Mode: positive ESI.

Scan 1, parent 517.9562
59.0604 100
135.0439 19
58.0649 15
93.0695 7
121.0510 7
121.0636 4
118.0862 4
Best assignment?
Small ions: 93.0695 C7H9+, 59.0604 C2H7N2+, 58.0649 C3H8N+. No formula scored well. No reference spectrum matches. tR 4.5 min.

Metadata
Organism listed for the study: Water
Study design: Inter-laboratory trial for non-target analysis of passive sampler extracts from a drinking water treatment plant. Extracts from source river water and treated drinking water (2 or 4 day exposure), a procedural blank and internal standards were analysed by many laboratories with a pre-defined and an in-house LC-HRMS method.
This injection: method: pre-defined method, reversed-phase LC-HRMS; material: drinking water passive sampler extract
